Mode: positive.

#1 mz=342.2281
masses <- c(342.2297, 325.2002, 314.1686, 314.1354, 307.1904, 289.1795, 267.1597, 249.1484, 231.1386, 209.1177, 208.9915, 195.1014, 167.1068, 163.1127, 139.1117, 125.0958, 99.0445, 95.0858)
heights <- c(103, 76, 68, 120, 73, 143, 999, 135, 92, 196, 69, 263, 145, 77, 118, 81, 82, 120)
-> C18H32NO5+; most likely C18H28O5 as [M+NH4]+. No structure assigned. RT 4.1 min.
Assigned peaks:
- 95.0858 C7H11+
- 99.0445 C5H7O2+
- 125.0958 C8H13O+
- 139.1117 C9H15O+
- 163.1127 C11H15O+ (loss of C7H17NO4)
- 167.1068 C10H15O2+ (loss of C8H17NO3)
- 195.1014 C11H15O3+ (loss of C7H17NO2)
- 209.1177 C12H17O3+ (loss of C6H15NO2)
- 231.1386 C15H19O2+ (loss of C3H13NO3)
- 249.1484 C15H21O3+ (loss of C3H11NO2)
- 267.1597 C15H23O4+ (loss of C3H9NO)
- 289.1795 C18H25O3+ (loss of 2 H2O + NH3)
- 307.1904 C18H27O4+ (loss of H2O + NH3)
- 342.2297 C18H32NO5+ (precursor)

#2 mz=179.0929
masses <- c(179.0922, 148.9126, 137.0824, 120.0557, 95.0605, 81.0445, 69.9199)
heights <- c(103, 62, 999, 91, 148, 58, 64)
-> C8H11N4O+; most likely C8H10N4O as [M+H]+. No structure assigned. RT 8.3 min.
Assigned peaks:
- 81.0445 C4H5N2+ (loss of C4H6N2O)
- 95.0605 C5H7N2+ (loss of C3H4N2O)
- 120.0557 C6H6N3+ (loss of C2H5NO)
- 137.0824 C6H9N4+ (loss of C2H2O)
- 179.0922 C8H11N4O+ (precursor)

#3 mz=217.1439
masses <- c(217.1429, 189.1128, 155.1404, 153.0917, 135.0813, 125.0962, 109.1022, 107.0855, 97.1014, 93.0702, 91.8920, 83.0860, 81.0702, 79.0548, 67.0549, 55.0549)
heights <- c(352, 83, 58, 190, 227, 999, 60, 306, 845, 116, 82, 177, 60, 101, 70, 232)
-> Tentatively azelaic acid monoethyl ester, CCOC(=O)CCCCCCCC(=O)O or a related isomer (C11H20O4, [M+H]+). RT 5.1 min.
Possible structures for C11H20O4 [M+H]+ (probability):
- azelaic acid monoethyl ester, CCOC(=O)CCCCCCCC(=O)O, p=0.33
- Undecanedioic acid, O=C(O)CCCCCCCCCC(=O)O, p=0.03
- not listed, p=0.64
Assigned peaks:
- 55.0549 C4H7+ (loss of C7H14O4)
- 67.0549 C5H7+ (loss of C6H14O4)
- 79.0548 C6H7+ (loss of C5H14O4)
- 81.0702 C6H9+ (loss of C5H12O4)
- 83.0860 C6H11+ (loss of C5H10O4)
- 93.0702 C7H9+ (loss of C4H12O4)
- 97.1014 C7H13+ (loss of C4H8O4)
- 107.0855 C8H11+ (loss of C3H10O4)
- 109.1022 C8H13+ (loss of C3H8O4)
- 125.0962 C8H13O+ (loss of C3H8O3)
- 135.0813 C9H11O+ (loss of C2H10O3)
- 153.0917 C9H13O2+ (loss of C2H8O2)
- 189.1128 C9H17O4+ (loss of C2H4)
- 217.1429 C11H21O4+ (precursor)

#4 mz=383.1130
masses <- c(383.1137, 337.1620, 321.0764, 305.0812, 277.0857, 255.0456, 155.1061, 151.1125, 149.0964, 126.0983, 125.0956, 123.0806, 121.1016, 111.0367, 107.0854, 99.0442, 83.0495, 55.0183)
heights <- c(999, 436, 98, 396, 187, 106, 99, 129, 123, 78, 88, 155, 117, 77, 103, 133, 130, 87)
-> Best ion formula, uncertain: C21H19O7+. This scan alone may not settle the call. RT 4.0 min.
Possible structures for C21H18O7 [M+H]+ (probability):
- COc1cccc2c1C(=O)c1c(cc3c(c1O)C(O)CC(O)(C(C)=O)C3)C2=O, p=0.18
- CC(=O)C1(O)Cc2c(O)c3c(c(O)c2C(O)C1)C(=O)c1c(C)cccc1C3=O, p=0.09
- Resomycin A, COC(=O)C1c2cc3c(c(O)c2CCC1(C)O)C(=O)c1c(O)cccc1C3=O, p=0.07
- not listed, p=0.66
Assigned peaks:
- 55.0183 C3H3O+
- 83.0495 C5H7O+
- 99.0442 C5H7O2+
- 107.0854 C8H11+
- 121.1016 C9H13+
- 123.0806 C8H11O+
- 149.0964 C10H13O+
- 277.0857 C18H13O3+ (loss of C3H6O4)
- 305.0812 C19H13O4+ (loss of C2H6O3)
- 321.0764 C19H13O5+ (loss of C2H6O2)
- 383.1137 C21H19O7+ (precursor)

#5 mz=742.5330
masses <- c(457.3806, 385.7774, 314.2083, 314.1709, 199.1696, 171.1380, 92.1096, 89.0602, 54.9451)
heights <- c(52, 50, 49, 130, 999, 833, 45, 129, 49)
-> By mass alone: 171.1380 C10H19O2+, 89.0602 C4H9O2+. Formula: undetermined. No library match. RT 6.4 min.

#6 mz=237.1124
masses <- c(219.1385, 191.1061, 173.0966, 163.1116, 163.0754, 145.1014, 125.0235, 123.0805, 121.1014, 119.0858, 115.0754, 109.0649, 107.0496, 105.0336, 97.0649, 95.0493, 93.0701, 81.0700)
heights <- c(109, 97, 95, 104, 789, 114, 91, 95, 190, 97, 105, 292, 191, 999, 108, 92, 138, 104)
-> C13H17O4+; most likely C13H16O4 as [M+H]+. No structure assigned. This scan alone may not settle the call. RT 3.9 min.
Assigned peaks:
- 81.0700 C6H9+ (loss of C7H8O4)
- 93.0701 C7H9+ (loss of C6H8O4)
- 95.0493 C6H7O+ (loss of C7H10O3)
- 97.0649 C6H9O+ (loss of C7H8O3)
- 105.0336 C7H5O+ (loss of C6H12O3)
- 107.0496 C7H7O+ (loss of C6H10O3)
- 109.0649 C7H9O+ (loss of C6H8O3)
- 115.0754 C6H11O2+ (loss of C7H6O2)
- 119.0858 C9H11+ (loss of C4H6O4)
- 121.1014 C9H13+ (loss of C4H4O4)
- 123.0805 C8H11O+ (loss of C5H6O3)
- 125.0235 C6H5O3+ (loss of C7H12O)
- 145.1014 C11H13+ (loss of C2H4O4)
- 163.0754 C10H11O2+ (loss of C3H6O2)
- 163.1116 C11H15O+ (loss of C2H2O3)
- 173.0966 C12H13O+ (loss of CH2O2 + H2O)
- 191.1061 C12H15O2+ (loss of CH2O2)

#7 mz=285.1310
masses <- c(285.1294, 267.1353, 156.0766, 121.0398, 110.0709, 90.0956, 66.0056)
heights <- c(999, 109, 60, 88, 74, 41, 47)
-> Best ion formula, uncertain: C10H17N6O4+. Another ion of the same compound would help confirm this. RT 0.5 min.
Assigned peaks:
- 110.0709 C5H8N3+ (loss of C5H9N3O4)
- 121.0398 C6H5N2O+ (loss of C4H12N4O3)
- 156.0766 C6H10N3O2+ (loss of C4H7N3O2)
- 285.1294 C10H17N6O4+ (precursor)

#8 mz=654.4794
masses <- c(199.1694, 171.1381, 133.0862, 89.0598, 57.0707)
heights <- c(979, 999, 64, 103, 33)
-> By mass alone: 171.1381 C10H19O2+, 133.0862 C6H13O3+, 89.0598 C4H9O2+. Candidate ion formulas, none certain: C33H68NO11+, score 0.49. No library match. RT 6.5 min.

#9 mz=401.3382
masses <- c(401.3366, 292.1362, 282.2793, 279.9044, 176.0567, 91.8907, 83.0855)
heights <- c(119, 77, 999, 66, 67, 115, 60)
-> By mass alone: 83.0855 C6H11+. Candidate ion formulas, none certain: C22H45N2O4+, score 0.34. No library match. RT 5.1 min.

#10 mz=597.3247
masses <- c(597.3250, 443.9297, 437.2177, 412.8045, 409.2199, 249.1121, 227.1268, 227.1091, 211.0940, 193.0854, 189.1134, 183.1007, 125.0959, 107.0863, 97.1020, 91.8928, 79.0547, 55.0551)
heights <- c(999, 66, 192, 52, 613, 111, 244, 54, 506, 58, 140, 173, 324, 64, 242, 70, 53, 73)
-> Best ion formula, uncertain: C29H50NaO11+. RT 4.7 min.
Assigned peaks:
- 55.0551 C4H7+
- 79.0547 C6H7+
- 97.1020 C7H13+
- 107.0863 C8H11+
- 125.0959 C8H13O+
- 193.0854 C11H13O3+
- 211.0940 C9H16NaO4+
- 249.1121 C14H17O4+
- 409.2199 C20H34NaO7+ (loss of C9H16O4)
- 597.3250 C29H50NaO11+ (precursor)

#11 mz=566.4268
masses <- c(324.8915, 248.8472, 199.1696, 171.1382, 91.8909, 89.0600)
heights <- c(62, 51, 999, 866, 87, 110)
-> Candidate ion formulas, none certain: C29H60NO9+, score 0.68. Assuming C29H60NO9+: main product ions: 199.1696 C12H23O2+, 171.1382 C10H19O2+, 89.0600 C4H9O2+. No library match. RT 6.6 min.

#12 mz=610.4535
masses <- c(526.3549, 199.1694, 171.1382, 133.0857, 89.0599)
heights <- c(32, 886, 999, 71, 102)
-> Candidate ion formulas, none certain: C31H64NO10+, score 0.74. If right, neutral C31H60O10, [M+NH4]+. Assuming C31H64NO10+: fragments: 199.1694 C12H23O2+, 171.1382 C10H19O2+, 133.0857 C6H13O3+, 89.0599 C4H9O2+. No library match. RT 6.6 min.

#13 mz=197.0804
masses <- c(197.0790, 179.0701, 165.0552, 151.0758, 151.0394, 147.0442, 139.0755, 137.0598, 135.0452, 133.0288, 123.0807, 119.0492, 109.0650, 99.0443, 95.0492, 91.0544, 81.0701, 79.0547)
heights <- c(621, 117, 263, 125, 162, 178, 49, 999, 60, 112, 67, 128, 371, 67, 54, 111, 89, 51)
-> Losses from the precursor: CH4O to 165.0552, CH2O2 to 151.0758, C2H6O to 151.0394, C2H4O2 to 137.0598. By mass alone: 151.0758 C9H11O2+, 137.0598 C8H9O2+, 123.0807 C8H11O+, 109.0650 C7H9O+, 99.0443 C5H7O2+, 95.0492 C6H7O+, 91.0544 C7H7+, 81.0701 C6H9+, 79.0547 C6H7+. Formula: undetermined. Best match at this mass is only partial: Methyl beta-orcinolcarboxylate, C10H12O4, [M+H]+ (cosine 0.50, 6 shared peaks). RT 0.4 min.

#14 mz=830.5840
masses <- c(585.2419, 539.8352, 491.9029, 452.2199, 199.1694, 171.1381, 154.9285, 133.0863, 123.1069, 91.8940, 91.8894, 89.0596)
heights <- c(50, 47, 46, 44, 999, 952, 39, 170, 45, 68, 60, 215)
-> By mass alone: 171.1381 C10H19O2+, 133.0863 C6H13O3+, 89.0596 C4H9O2+. Formula: undetermined. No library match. RT 6.4 min.

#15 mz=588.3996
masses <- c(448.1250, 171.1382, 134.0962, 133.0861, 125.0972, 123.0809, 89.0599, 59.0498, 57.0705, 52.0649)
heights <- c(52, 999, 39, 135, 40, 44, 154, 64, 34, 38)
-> By mass alone: 171.1382 C10H19O2+, 133.0861 C6H13O3+, 89.0599 C4H9O2+. Candidate ion formulas, none certain: C29H60NNaO7P+, score 0.15. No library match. RT 4.3 min.

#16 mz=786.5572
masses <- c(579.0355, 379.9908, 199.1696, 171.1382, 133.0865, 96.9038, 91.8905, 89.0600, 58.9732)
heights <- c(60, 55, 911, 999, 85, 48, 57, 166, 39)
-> By mass alone: 171.1382 C10H19O2+, 133.0865 C6H13O3+, 89.0600 C4H9O2+. Formula: undetermined. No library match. RT 6.4 min.

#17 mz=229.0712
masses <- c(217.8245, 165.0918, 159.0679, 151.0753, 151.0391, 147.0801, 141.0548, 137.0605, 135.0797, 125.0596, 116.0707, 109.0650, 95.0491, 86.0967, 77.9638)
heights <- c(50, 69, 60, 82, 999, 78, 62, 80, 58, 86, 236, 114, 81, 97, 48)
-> By mass alone: 141.0548 C7H9O3+, 125.0596 C7H9O2+, 109.0650 C7H9O+, 95.0491 C6H7O+. Formula: undetermined. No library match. RT 1.1 min.

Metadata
Organism: Homo sapiens
Instrument: Q Exactive
Material: skin swab
Data set: Pharm vs Control Skin study
